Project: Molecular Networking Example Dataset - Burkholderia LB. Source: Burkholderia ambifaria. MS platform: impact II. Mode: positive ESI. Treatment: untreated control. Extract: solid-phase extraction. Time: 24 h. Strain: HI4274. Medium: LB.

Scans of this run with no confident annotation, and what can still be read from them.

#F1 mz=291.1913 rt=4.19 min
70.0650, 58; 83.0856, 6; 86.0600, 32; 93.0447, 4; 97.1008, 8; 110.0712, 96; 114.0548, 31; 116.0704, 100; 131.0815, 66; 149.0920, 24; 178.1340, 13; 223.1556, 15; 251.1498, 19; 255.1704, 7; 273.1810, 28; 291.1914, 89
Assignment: Tentative composition C13H27N2O5+. (p = 0.66).
Fragment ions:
- 70.0650: C4H8N+
- 83.0856: C6H11+
- 86.0600: C4H8NO+
- 93.0447: C5H5N2+ (loss of C8H22O5)
- 97.1008: C7H13+ (loss of C6H14N2O5)
- 114.0548: C5H8NO2+ (loss of C8H19NO3)
- 116.0704: C5H10NO2+ (loss of C8H17NO3)
- 131.0815: C5H11N2O2+ (loss of C8H16O3)
- 149.0920: C5H13N2O3+ (loss of C8H14O2)
- 178.1340: C12H18O+•
- 255.1704: C13H23N2O3+ (loss of 2 H2O)
- 273.1810: C13H25N2O4+ (loss of H2O)
- 291.1914: precursor
Candidates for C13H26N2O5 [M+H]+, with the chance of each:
- 0.15 CCCCCC(O)CC(=O)N(O)CCCC(N)C(=O)O (in silico)
- 0.85 something else

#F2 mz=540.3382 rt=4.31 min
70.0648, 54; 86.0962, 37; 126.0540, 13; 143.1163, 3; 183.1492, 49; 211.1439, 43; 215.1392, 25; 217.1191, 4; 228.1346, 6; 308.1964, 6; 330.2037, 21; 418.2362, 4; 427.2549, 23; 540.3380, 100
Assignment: [M+H]+ of C26H45N5O7; a weak lead is CCC(C)C(N)C(=O)N1CCCC1C(=O)N1CCCC1C(=O)NC(CC(C)C)C(=O)NC(C(=O)O)C(C)O or something close to it. Likely class: Polypeptides. (p = 0.52).
Fragment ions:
- 70.0648: C4H8N+
- 86.0962: C5H12N+
- 126.0540: C6H8NO2+
- 183.1492: C10H19N2O+
- 211.1439: C11H19N2O2+
- 215.1392: C10H19N2O3+
- 217.1191: C9H17N2O4+
- 228.1346: C10H18N3O3+
- 308.1964: C16H26N3O3+
- 427.2549: C20H35N4O6+ (loss of C6H11NO)
- 540.3380: precursor
Candidates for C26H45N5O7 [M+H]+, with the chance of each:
- 0.28 CCC(C)C(N)C(=O)N1CCCC1C(=O)N1CCCC1C(=O)NC(CC(C)C)C(=O)NC(C(=O)O)C(C)O
- 0.03 CCC(C)C(N)C(=O)N1CCCC1C(=O)N1CCCC1C(=O)NC(C(=O)NC(C(=O)O)C(C)O)C(C)CC (in silico)
- 0.03 CC(C)CC(N)C(=O)N1CCCC1C(=O)N1CCCC1C(=O)NC(CC(C)C)C(=O)NC(C(=O)O)C(C)O (in silico)
- 0.66 something else

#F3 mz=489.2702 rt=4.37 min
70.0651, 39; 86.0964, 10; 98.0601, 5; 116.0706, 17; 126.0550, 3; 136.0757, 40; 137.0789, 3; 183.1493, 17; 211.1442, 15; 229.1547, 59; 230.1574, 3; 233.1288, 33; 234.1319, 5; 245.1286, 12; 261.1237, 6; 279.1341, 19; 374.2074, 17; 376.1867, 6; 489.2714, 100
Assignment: [M+H]+ of C25H36N4O6; a weak lead is CC(C)CC(N)C(=O)N1CCCC1C(=O)NC(Cc1ccc(O)cc1)C(=O)N1CCCC1C(=O)O or something close to it. (p = 0.52).
Fragment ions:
- 70.0651: C4H8N+
- 86.0964: C5H12N+
- 98.0601: C5H8NO+
- 116.0706: C5H10NO2+
- 126.0550: C6H8NO2+
- 136.0757: C8H10NO+
- 183.1493: C10H19N2O+
- 211.1442: C11H19N2O2+
- 229.1547: C11H21N2O3+
- 233.1288: C13H17N2O2+
- 245.1286: C14H17N2O2+
- 261.1237: C14H17N2O3+
- 279.1341: C14H19N2O4+
- 374.2074: C20H28N3O4+ (loss of C5H9NO2)
- 376.1867: C19H26N3O5+ (loss of C6H11NO)
- 489.2714: precursor
Candidates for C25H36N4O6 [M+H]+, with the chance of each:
- 0.11 CC(C)CC(N)C(=O)N1CCCC1C(=O)NC(Cc1ccc(O)cc1)C(=O)N1CCCC1C(=O)O
- 0.89 something else

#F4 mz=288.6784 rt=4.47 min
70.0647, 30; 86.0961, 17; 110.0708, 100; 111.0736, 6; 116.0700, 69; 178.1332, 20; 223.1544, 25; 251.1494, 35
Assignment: Small ions: 86.0961 C5H12N+, 70.0647 C4H8N+.

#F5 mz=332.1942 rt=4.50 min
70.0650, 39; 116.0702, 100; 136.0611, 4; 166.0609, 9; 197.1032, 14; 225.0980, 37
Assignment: Small ions: 116.0702 C5H10NO2+, 70.0650 C4H8N+.

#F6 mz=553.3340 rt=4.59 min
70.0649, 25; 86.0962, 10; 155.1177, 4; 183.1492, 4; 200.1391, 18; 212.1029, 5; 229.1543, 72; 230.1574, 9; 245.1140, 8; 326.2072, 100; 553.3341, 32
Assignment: Ion C26H45N6O7+, likely [M+H]+ of C26H44N6O7; structure open. This scan alone may not settle the call. (p = 0.92).
Fragment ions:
- 70.0649: C4H8N+
- 86.0962: C5H12N+
- 155.1177: C8H15N2O+
- 183.1492: C10H19N2O+
- 200.1391: C9H18N3O2+
- 212.1029: C9H14N3O3+
- 229.1543: C11H21N2O3+
- 326.2072: C16H28N3O4+
- 553.3341: precursor

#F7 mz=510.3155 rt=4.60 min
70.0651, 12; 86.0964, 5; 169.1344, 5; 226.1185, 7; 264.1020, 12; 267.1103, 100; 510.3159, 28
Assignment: Small ions: 86.0964 C5H12N+, 70.0651 C4H8N+.

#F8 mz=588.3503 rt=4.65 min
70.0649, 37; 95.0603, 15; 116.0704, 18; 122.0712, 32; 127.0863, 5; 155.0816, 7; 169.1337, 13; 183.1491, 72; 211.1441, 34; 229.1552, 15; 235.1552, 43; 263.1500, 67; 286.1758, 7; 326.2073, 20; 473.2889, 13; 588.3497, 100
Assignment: Tentative composition C29H46N7O6+. This scan alone may not settle the call. (p = 0.70).
Fragment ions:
- 70.0649: C4H8N+
- 95.0603: C5H7N2+
- 116.0704: C5H10NO2+
- 122.0712: C6H8N3+
- 127.0863: C6H11N2O+
- 155.0816: C7H11N2O2+
- 169.1337: C9H17N2O+
- 183.1491: C10H19N2O+
- 211.1441: C11H19N2O2+
- 229.1552: C11H21N2O3+
- 588.3497: precursor

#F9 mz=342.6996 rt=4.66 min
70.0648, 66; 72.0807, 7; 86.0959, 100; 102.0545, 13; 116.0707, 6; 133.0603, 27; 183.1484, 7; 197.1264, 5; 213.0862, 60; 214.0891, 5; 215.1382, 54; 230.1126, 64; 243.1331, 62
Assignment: Small ions: 116.0707 C5H10NO2+, 102.0545 C4H8NO2+, 86.0959 C5H12N+, 72.0807 C4H10N+, 70.0648 C4H8N+.

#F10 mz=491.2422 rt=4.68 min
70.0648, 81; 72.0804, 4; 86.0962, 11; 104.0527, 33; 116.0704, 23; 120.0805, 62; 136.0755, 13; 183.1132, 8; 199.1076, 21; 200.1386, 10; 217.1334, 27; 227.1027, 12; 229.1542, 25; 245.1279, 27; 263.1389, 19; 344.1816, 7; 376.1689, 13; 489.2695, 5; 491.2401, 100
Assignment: Candidate ion formulas, none certain: C22H39N2O8S+ (93% of fragment height). Small ions: 120.0805 C8H10N+, 116.0704 C5H10NO2+, 86.0962 C5H12N+, 70.0648 C4H8N+.

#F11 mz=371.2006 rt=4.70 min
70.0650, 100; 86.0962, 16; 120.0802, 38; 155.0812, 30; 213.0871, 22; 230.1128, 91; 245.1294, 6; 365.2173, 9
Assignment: Small ions: 120.0802 C8H10N+, 86.0962 C5H12N+, 70.0650 C4H8N+.

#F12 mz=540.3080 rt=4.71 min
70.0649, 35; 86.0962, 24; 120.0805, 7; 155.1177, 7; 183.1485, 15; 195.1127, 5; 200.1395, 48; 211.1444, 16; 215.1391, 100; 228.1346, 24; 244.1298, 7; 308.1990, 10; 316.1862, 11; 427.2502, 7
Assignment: Small ions: 120.0805 C8H10N+, 86.0962 C5H12N+, 70.0649 C4H8N+.

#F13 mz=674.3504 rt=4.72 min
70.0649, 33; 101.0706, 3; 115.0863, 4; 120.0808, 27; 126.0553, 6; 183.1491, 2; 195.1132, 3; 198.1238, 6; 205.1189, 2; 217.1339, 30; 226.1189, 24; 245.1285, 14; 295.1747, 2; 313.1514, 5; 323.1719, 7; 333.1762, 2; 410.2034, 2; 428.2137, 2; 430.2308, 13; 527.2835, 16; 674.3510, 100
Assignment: Likely CC(C)C(NC(=O)C(CO)NC(=O)C(CCC(N)=O)NC(=O)C1CCCN1C(=O)C1CCCN1C(=O)C(N)Cc1ccccc1)C(=O)O or a close isomer (C32H47N7O9, [M+H]+). (p = 0.76).
Fragment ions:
- 70.0649: C4H8N+
- 101.0706: C4H9N2O+
- 115.0863: C5H11N2O+
- 120.0808: C8H10N+
- 126.0553: C6H8NO2+
- 183.1491: C10H19N2O+
- 195.1132: C10H15N2O2+
- 198.1238: C9H16N3O2+
- 217.1339: C13H17N2O+
- 226.1189: C10H16N3O3+
- 245.1285: C14H17N2O2+
- 323.1719: C15H23N4O4+
- 333.1762: C13H25N4O6+
- 410.2034: C18H28N5O6+
- 428.2137: C18H30N5O7+
- 674.3510: precursor
Candidates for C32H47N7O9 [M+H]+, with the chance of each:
- 0.76 CC(C)C(NC(=O)C(CO)NC(=O)C(CCC(N)=O)NC(=O)C1CCCN1C(=O)C1CCCN1C(=O)C(N)Cc1ccccc1)C(=O)O
- 0.24 something else

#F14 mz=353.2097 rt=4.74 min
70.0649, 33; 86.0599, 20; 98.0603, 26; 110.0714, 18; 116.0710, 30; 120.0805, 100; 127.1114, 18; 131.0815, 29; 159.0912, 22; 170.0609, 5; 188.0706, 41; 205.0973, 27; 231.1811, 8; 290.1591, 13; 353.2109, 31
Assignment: Small ions: 159.0912 C10H11N2+, 120.0805 C8H10N+, 116.0710 C5H10NO2+, 98.0603 C5H8NO+, 86.0599 C4H8NO+, 70.0649 C4H8N+.

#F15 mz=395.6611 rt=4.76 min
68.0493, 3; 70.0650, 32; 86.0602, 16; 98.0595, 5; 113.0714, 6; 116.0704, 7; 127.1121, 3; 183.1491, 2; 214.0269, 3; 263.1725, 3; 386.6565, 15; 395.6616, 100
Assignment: Small ions: 127.1121 C8H15O+, 116.0704 C5H10NO2+, 113.0714 C5H9N2O+, 86.0602 C4H8NO+, 70.0650 C4H8N+, 68.0493 C4H6N+.

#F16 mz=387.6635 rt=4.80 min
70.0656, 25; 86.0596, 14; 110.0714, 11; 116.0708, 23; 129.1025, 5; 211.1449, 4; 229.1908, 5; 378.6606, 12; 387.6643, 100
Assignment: Small ions: 129.1025 C6H13N2O+, 116.0708 C5H10NO2+, 86.0596 C4H8NO+, 70.0656 C4H8N+.

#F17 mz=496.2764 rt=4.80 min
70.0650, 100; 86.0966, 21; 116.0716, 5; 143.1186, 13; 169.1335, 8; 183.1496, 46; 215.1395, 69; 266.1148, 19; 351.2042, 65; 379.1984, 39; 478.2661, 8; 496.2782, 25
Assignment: Ion C23H38N5O7+, likely [M+H]+ of C23H37N5O7; structure open. Likely class: Polypeptides. (p = 0.89).
Fragment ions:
- 70.0650: C4H8N+
- 86.0966: C5H12N+
- 143.1186: C7H15N2O+
- 169.1335: C9H17N2O+
- 183.1496: C10H19N2O+
- 215.1395: C10H19N2O3+
- 478.2661: C23H36N5O6+ (loss of H2O)
- 496.2782: precursor
Candidates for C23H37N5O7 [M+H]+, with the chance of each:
- 0.08 CCC(C)C(NC(=O)C1CCCN1C(=O)CNC(=O)C1CCC(=O)N1)C(=O)NC(C(=O)O)C(C)C (in silico)
- 0.06 CC(C)CC(NC(=O)C1CCCN1C(=O)CNC(=O)C1CCC(=O)N1)C(=O)NC(C(=O)O)C(C)C (in silico)
- 0.86 something else

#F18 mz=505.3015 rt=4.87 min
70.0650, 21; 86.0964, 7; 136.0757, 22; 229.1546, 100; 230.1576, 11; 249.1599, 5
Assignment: [M+H]+ of C26H40N4O6; a weak lead is CCC(C)C(NC(=O)C1CCCN1C(=O)C(NC(=O)C(N)Cc1ccc(O)cc1)C(C)CC)C(=O)O or something close to it. (p = 0.53).
Fragment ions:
- 70.0650: C4H8N+
- 86.0964: C5H12N+
- 136.0757: C8H10NO+
- 229.1546: C11H21N2O3+
- 249.1599: C14H21N2O2+

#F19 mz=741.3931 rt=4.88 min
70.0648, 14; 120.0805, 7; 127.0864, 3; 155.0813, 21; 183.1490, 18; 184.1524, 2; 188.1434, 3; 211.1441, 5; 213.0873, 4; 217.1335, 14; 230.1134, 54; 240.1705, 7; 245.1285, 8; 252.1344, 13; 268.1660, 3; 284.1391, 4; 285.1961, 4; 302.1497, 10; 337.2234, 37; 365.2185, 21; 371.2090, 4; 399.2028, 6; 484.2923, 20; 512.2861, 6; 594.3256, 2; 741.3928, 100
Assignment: Ion C36H53N8O9+, likely [M+H]+ of C36H52N8O9; structure open. (p = 0.87).
Fragment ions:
- 70.0648: C4H8N+
- 120.0805: C8H10N+
- 127.0864: C6H11N2O+
- 155.0813: C7H11N2O2+
- 183.1490: C10H19N2O+
- 188.1434: C13H18N+
- 211.1441: C11H19N2O2+
- 217.1335: C13H17N2O+
- 240.1705: C12H22N3O2+
- 245.1285: C14H17N2O2+
- 252.1344: C12H18N3O3+
- 268.1660: C13H22N3O3+
- 284.1391: C16H18N3O2+
- 285.1961: C18H25N2O+
- 302.1497: C16H20N3O3+
- 741.3928: precursor
Candidates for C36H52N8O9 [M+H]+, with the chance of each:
- 0.47 CCC(C)C(NC(=O)C1CCCN1C(=O)CNC(=O)C1CCCN1C(=O)C(N)Cc1ccccc1)C(=O)N1CCCC1C(=O)NC(CC(N)=O)C(=O)O
- 0.53 something else
